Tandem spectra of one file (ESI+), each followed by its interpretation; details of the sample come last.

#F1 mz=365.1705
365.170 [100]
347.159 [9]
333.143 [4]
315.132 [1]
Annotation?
C18H25N2O6+; most likely C18H24N2O6 as [M+H]+. No structure assigned. Eluted at 3.4 min.
Peak formulas, by exact mass: m/z 365.170 C18H25N2O6+ precursor; m/z 347.159 C18H23N2O5+ loss of H2O; m/z 333.143 C17H21N2O5+ loss of CH4O; m/z 315.132 C17H19N2O4+ loss of CH6O2

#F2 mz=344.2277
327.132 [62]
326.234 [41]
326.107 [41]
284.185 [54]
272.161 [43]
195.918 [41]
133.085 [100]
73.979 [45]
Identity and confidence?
The ion is C14H34NO8+. This scan alone may not settle the call. Eluted at 3.0 min.

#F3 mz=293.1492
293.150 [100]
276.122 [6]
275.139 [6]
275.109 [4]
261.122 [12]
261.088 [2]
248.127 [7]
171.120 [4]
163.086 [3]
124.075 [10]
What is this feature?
C15H21N2O4+; most likely C15H20N2O4 as [M+H]+. No structure assigned. Eluted at 3.5 min.
Chance of each structure for C15H20N2O4 [M+H]+: Bripiodionen, CC(C)C1OC(=C2C(=O)C(CC(N)=O)N=C2O)C=CC1C (12%); Epiderstatin, CC1CC(C)C(O)=NC1=CC(=O)CC1CC(=O)N=C(O)C1 (9%); something else (79%)
Peak formulas, by exact mass: m/z 293.150 C15H21N2O4+ precursor; m/z 276.122 C15H18NO4+ loss of NH3; m/z 275.139 C15H19N2O3+ loss of H2O; m/z 261.122 C14H17N2O3+ loss of CH4O; m/z 248.127 C14H18NO3+ loss of CH3NO; m/z 163.086 C9H11N2O+; m/z 124.075 C7H10NO+

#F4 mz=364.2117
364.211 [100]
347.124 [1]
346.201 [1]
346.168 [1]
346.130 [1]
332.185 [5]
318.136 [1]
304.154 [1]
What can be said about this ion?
Best ion formula, uncertain: C20H30NO5+. Eluted at 3.1 min.
Peak formulas, by exact mass: m/z 364.211 C20H30NO5+ precursor; m/z 346.201 C20H28NO4+ loss of H2O; m/z 332.185 C19H26NO4+ loss of CH4O

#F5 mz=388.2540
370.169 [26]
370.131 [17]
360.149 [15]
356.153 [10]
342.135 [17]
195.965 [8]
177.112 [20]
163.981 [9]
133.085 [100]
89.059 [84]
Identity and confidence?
[M+NH4]+ of C16H34O9, probably Octaethylene glycol, OCCOCCOCCOCCOCCOCCOCCOCCO. This scan alone may not settle the call. Eluted at 3.2 min.
Chance of each structure for C16H34O9 [M+NH4]+: Octaethylene glycol, OCCOCCOCCOCCOCCOCCOCCOCCO (85%); something else (15%)
Peak formulas, by exact mass: m/z 177.112 C8H17O4+; m/z 133.085 C6H13O3+; m/z 89.059 C4H9O2+

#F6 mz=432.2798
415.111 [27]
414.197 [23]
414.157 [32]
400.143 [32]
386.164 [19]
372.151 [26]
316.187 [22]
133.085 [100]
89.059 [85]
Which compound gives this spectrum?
Best ion formula, uncertain: C18H42NO10+. Eluted at 3.5 min.
Peak formulas, by exact mass: m/z 133.085 C6H13O3+; m/z 89.059 C4H9O2+

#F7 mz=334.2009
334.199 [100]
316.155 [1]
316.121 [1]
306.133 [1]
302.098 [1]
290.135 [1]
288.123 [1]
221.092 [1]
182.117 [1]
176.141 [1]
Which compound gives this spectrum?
Best ion formula, uncertain: C19H28NO4+. Eluted at 3.0 min.

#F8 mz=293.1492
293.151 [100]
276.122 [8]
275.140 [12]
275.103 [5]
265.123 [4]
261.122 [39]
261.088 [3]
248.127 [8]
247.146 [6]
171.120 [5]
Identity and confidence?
Losses from the precursor: NH3 to 276.122, CH4O to 261.122, CH3NO to 248.127. Eluted at 3.6 min.

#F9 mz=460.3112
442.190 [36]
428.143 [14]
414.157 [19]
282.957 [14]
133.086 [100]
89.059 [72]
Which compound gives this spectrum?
C20H46NO10+; most likely C20H42O10 as [M+NH4]+. No structure assigned. Eluted at 3.5 min.
Chance of each structure for C20H42O10 [M+NH4]+: OCCOCCOCCOCCOCCCCOCCOCCOCCOCCO (36%); PEG-10EO, CCOCCOCCOCCOCCOCCOCCOCCOCCOCCO (10%); something else (54%)
Peak formulas, by exact mass: m/z 133.086 C6H13O3+; m/z 89.059 C4H9O2+

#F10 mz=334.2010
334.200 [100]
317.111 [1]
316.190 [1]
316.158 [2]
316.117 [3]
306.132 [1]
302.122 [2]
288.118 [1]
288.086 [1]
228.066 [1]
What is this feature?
Best ion formula, uncertain: C19H28NO4+. This scan alone may not settle the call. Eluted at 2.8 min.

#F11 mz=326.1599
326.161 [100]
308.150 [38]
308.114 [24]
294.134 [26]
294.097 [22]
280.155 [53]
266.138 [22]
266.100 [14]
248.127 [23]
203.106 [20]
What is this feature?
Losses from the precursor: C2H4O2 to 266.138. Eluted at 3.8 min.

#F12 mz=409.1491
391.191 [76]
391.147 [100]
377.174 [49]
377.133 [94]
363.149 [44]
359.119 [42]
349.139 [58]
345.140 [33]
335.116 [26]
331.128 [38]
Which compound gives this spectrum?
No confident match or formula. Eluted at 3.7 min.

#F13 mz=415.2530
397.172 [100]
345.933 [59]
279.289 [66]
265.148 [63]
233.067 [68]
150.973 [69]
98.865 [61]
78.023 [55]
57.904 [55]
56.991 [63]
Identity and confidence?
The ion is C18H39O10+. This scan alone may not settle the call. Eluted at 3.5 min.

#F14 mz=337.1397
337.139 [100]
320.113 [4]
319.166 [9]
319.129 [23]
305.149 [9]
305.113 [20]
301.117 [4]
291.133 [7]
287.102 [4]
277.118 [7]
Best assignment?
Best ion formula, uncertain: C16H21N2O6+. Eluted at 3.1 min.
Peak formulas, by exact mass: m/z 337.139 C16H21N2O6+ precursor; m/z 320.113 C16H18NO6+ loss of NH3; m/z 319.129 C16H19N2O5+ loss of H2O; m/z 301.117 C16H17N2O4+ loss of 2 H2O; m/z 291.133 C15H19N2O4+ loss of CH2O2; m/z 287.102 C15H15N2O4+ loss of CH6O2; m/z 277.118 C14H17N2O4+ loss of C2H4O2

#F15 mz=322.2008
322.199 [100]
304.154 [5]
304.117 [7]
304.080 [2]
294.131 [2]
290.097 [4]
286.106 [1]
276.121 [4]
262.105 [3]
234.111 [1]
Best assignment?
Best ion formula, uncertain: C18H28NO4+. This scan alone may not settle the call. Eluted at 3.4 min.

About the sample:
Source given for the study: environmental samples
MS platform: LTQ Orbitrap Elite
Preparation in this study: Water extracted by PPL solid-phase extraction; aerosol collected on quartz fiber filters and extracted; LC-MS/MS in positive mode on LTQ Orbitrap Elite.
Method: LC-MS/MS positive mode, LTQ Orbitrap Elite
Site: Imperial Beach
Latitude and longitude as deposited: 32.58 N, 117.14 W
Material: seawater or river water
Setting: pier ocean water
Extract: PPL solid-phase extraction
Data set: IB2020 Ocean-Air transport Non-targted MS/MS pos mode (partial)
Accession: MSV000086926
